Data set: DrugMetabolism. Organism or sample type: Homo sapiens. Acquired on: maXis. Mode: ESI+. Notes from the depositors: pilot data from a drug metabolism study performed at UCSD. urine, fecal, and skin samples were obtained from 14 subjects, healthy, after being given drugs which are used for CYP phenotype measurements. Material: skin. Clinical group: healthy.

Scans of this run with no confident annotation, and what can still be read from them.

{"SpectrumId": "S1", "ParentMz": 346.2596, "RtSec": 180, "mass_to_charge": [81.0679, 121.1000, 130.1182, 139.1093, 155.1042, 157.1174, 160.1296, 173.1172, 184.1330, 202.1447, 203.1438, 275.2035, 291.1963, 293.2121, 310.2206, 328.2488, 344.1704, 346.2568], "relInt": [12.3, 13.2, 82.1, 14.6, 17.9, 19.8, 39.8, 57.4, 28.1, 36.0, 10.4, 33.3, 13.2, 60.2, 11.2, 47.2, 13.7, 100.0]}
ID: Composition C18H36NO5+; not identified further. A better scan would help confirm this.

{"SpectrumId": "S2", "ParentMz": 346.2595, "RtSec": 182, "mass_to_charge": [107.0455, 139.1082, 142.1228, 155.1057, 160.1314, 173.1136, 189.1154, 196.1329, 211.1345, 214.1443, 215.1451, 232.1547, 275.2041, 293.2095, 310.2398, 328.2458, 329.2467, 346.2599], "relInt": [2.8, 3.8, 3.1, 5.9, 15.5, 9.2, 2.6, 6.2, 9.0, 6.5, 2.9, 7.9, 2.9, 6.2, 3.1, 5.8, 2.8, 100.0], "ion": ["", "", "C8H16NO+", "C9H15O2+", "C8H18NO2+", "", "", "", "", "C11H20NO3+", "", "C11H22NO4+", "", "C18H29O3+", "", "C18H34NO4+", "", "C18H36NO5+ precursor"]}
ID: Likely formula C18H35NO5 ([M+H]+, ion C18H36NO5+).

{"SpectrumId": "S3", "ParentMz": 346.2594, "RtSec": 183, "mass_to_charge": [99.0770, 125.0948, 137.0939, 139.1075, 142.1208, 155.1070, 160.1313, 173.1147, 174.1194, 196.1316, 211.1304, 214.1443, 232.1543, 233.1530, 293.2119, 311.2238, 328.2464, 346.2594], "relInt": [1.1, 1.1, 1.3, 1.4, 3.2, 4.9, 13.0, 8.0, 1.1, 3.3, 6.2, 2.8, 9.5, 1.3, 4.3, 3.6, 2.1, 100.0], "ion": ["", "C8H13O+", "C9H13O+", "", "C8H16NO+", "C9H15O2+", "C8H18NO2+", "C9H17O3+", "", "", "", "C11H20NO3+", "C11H22NO4+", "C15H21O2+", "C18H29O3+", "", "C18H34NO4+", "C18H36NO5+ precursor"]}
ID: Likely formula C18H35NO5 ([M+H]+, ion C18H36NO5+).
